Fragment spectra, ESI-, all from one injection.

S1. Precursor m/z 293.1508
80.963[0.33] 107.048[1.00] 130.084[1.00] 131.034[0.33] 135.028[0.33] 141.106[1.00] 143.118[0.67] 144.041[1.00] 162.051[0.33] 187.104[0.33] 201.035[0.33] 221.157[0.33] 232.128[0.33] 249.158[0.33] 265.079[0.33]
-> Ion formula probably C15H21N2O4-. Much of the strong signal is not assigned to this ion. tR 224 s.

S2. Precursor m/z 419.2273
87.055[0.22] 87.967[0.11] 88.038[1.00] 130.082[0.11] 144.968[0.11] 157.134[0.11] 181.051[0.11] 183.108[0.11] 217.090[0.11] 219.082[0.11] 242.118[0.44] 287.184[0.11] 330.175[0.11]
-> C21H31N4O5-; most likely C21H32N4O5 as [M-H]-. No structure assigned. Confidence 0.89. tR 224 s.
Ranked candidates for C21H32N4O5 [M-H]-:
0.12 CC(C)CC(NC(=O)C(Cc1ccccc1)NC(=O)C(C)N)C(=O)NC(C)C(=O)O (in silico)
0.05 CCC(C)C(NC(=O)C(Cc1ccccc1)NC(=O)C(C)N)C(=O)NC(C)C(=O)O (in silico)
0.83 none of these
Peaks:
87.055: C3H7N2O-
157.134: C8H17N2O-
183.108: C4H15N4O4-
219.082: C16H11O-
242.118: C15H16NO2-

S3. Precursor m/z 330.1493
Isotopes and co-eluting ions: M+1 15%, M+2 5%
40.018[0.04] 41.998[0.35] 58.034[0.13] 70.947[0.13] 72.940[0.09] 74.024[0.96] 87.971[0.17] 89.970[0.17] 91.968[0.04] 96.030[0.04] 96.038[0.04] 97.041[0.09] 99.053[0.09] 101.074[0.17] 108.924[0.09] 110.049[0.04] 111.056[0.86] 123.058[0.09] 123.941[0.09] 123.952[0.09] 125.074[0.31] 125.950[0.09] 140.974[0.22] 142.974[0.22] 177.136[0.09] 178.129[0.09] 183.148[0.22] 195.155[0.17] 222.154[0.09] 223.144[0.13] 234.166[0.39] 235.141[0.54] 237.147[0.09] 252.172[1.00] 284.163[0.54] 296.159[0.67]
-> C14H24N3O4S-; most likely C14H25N3O4S as [M-H]-. No structure assigned. Confidence 0.75. tR 225 s.
Peaks:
40.018: C2H2N-
41.998: CNO-
74.024: C2H4NO2-
96.030: CH6NO4-
97.041: C4H5N2O-
111.056: C5H7N2O-
140.974: C4HN2O2S-
183.148: C10H19N2O-
223.144: C12H19N2O2-
252.172: C13H22N3O2-
284.163: C13H22N3O4-
296.159: C14H22N3O4-

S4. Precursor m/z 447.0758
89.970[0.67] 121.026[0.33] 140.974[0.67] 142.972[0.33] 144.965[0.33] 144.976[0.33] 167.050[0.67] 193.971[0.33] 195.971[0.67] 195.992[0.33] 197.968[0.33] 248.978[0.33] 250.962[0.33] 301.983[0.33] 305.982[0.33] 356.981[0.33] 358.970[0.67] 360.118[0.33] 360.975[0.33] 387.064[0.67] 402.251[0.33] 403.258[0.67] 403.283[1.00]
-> Reads as inorganic or metal-containing ion. Confidence 0.65. The spectrum may be mixed. tR 225 s.

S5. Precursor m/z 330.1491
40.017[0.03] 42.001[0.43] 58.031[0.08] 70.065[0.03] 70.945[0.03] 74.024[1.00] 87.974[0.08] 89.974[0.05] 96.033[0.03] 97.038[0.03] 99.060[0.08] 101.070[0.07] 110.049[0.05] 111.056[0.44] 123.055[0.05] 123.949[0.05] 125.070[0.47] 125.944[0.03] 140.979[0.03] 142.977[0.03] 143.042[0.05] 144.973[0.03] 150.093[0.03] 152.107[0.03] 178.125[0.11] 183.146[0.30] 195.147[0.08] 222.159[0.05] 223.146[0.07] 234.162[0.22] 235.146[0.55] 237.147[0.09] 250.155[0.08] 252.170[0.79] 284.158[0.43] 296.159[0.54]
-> C14H24N3O4S-; most likely C14H25N3O4S as [M-H]-. No structure assigned. Confidence 0.77. tR 226 s.
Peaks:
74.024: C2H4NO2-
111.056: C5H7N2O-
123.055: C6H7N2O-
125.070: C6H9N2O-
178.125: C8H20NOS-
222.159: C12H20N3O-
250.155: C13H20N3O2-
252.170: C13H22N3O2-
284.158: C13H22N3O4-
296.159: C14H22N3O4-

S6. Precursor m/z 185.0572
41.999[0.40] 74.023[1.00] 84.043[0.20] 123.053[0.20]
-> C7H9N2O4-; most likely C7H10N2O4 as [M-H]-. No structure assigned. This scan alone may not settle the call. Confidence 0.91. tR 226 s.
Peaks:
41.999: CNO-
74.023: C2H4NO2-

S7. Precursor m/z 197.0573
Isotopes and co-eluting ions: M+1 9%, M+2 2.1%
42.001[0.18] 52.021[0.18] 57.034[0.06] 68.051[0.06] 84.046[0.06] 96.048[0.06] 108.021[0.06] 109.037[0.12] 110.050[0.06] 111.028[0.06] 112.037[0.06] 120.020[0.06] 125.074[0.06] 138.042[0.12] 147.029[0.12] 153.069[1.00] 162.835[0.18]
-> Ion formula probably C8H9N2O4-. This scan alone may not settle the call. tR 226 s.

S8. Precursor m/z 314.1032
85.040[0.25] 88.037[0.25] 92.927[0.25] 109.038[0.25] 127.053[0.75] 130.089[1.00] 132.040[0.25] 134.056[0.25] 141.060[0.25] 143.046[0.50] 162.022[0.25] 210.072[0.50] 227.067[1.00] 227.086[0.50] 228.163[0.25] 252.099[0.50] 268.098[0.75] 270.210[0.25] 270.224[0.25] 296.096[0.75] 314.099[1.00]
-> Ion formula probably C17H16NO5-. This scan alone may not settle the call. tR 227 s.

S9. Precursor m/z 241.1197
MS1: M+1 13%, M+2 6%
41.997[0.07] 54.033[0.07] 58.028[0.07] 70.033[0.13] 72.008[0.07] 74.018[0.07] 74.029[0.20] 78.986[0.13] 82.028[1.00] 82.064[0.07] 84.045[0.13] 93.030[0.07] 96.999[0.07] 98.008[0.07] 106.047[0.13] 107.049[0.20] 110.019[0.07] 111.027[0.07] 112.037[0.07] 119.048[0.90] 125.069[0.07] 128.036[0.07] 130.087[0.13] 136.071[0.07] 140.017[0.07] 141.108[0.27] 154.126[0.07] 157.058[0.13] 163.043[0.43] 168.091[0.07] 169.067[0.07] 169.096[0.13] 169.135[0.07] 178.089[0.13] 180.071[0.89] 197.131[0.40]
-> C11H17N2O4-; most likely C11H18N2O4 as [M-H]-. No structure assigned. tR 227 s.

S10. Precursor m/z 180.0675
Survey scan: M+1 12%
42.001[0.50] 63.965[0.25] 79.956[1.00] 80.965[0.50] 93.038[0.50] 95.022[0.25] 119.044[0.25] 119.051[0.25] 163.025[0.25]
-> Ion formula C9H10NO3-; adduct and structure open. This scan alone may not settle the call. Much of the strong signal is not assigned to this ion. tR 228 s.

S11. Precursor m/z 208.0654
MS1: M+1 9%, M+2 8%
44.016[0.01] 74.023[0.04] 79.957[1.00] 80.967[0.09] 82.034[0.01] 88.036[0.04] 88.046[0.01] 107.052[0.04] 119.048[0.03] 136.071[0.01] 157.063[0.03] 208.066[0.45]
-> Tentatively 3[N-Morpholino]propane sulfonic acid, O=S(=O)(O)CCCN1CCOCC1 or a related isomer (C7H15NO4S, [M-H]-). Confidence 0.67. tR 228 s.
Ranked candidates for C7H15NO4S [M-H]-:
0.34 3[N-Morpholino]propane sulfonic acid, O=S(=O)(O)CCCN1CCOCC1
0.66 none of these
Peaks:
74.023: C2H4NO2-
107.052: C4H11OS-
208.066: C7H14NO4S- (precursor)

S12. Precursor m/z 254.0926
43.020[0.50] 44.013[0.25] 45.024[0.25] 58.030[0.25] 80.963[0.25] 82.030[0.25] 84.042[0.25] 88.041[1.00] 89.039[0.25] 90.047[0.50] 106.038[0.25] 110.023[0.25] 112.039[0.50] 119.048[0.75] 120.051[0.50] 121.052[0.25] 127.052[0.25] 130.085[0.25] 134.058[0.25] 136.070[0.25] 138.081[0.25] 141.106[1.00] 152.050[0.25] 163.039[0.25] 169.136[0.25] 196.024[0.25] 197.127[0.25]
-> Formula candidates: C14H12N3O2- (57% of fragment height). If right, neutral C14H13N3O2, [M-H]-. Under C14H12N3O2-: peaks explained: 152.050 C11H6N-, 127.052 C5H7N2O2-, 112.039 C5H6NO2-, 110.023 C5H4NO2-, 89.039 C7H5-, 88.041 C3H6NO2-, 82.030 C4H4NO-, 58.030 C2H4NO-, 44.013 CH2NO-, 43.020 C2H3O-. tR 228 s.

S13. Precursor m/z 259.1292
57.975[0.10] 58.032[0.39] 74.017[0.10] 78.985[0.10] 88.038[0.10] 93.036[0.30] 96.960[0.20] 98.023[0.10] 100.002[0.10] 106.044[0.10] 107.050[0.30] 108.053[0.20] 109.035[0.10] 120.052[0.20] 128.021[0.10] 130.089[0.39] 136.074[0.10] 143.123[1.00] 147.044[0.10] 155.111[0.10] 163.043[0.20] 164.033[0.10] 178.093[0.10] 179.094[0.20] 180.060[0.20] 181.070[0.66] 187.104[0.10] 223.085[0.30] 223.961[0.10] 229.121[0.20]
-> C11H19N2O5-; most likely C11H20N2O5 as [M-H]-. No structure assigned. Much of the strong signal is not assigned to this ion. tR 228 s.

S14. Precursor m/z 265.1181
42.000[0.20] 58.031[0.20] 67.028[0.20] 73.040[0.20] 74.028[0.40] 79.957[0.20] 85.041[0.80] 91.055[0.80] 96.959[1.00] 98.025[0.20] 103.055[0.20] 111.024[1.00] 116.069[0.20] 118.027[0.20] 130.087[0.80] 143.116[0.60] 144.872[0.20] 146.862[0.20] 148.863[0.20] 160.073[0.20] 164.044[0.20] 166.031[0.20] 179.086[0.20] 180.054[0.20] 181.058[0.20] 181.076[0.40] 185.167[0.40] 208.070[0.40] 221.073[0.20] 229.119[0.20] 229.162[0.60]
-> Small ions: 103.055 C8H7-, 98.025 C4H4NO2-, 91.055 C7H7-, 85.041 C3H5N2O-, 73.040 C2H5N2O-. tR 228 s.

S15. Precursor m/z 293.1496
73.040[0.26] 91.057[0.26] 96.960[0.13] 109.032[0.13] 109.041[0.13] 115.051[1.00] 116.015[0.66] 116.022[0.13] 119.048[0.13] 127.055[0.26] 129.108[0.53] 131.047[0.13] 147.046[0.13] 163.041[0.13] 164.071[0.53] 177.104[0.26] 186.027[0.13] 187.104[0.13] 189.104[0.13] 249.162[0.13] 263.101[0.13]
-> Likely H-Tyr-Leu-OH, CC(C)CC(NC(=O)C(N)Cc1ccc(O)cc1)C(=O)O or a close isomer (C15H22N2O4, [M-H]-). This scan alone may not settle the call. Confidence 0.80. The spectrum may be mixed. tR 228 s.
Ranked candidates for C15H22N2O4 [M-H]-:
0.49 H-Tyr-Leu-OH, CC(C)CC(NC(=O)C(N)Cc1ccc(O)cc1)C(=O)O
0.30 H-Tyr-Ile-OH, CCC(C)C(NC(=O)C(N)Cc1ccc(O)cc1)C(=O)O
0.21 none of these
Peaks:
73.040: C2H5N2O-
109.041: C5H5N2O-
115.051: C4H7N2O2-
127.055: C10H7-
131.047: C4H7N2O3-
164.071: C9H10NO2-
177.104: C10H13N2O-
189.104: C11H13N2O-
263.101: C13H15N2O4-

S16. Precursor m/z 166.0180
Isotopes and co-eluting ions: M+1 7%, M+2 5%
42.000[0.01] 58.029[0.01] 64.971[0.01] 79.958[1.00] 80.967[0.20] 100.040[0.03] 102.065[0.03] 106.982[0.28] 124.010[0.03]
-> Reads as inorganic or metal-containing ion. Confidence 0.80. tR 228 s.

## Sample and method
Source: Homo sapiens
Instrument: ABI Sciex 6600 TripleTOF
Material: Cultured cells
Strain: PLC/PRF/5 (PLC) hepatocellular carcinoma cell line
Genotype: circLARP2 knockout
Sample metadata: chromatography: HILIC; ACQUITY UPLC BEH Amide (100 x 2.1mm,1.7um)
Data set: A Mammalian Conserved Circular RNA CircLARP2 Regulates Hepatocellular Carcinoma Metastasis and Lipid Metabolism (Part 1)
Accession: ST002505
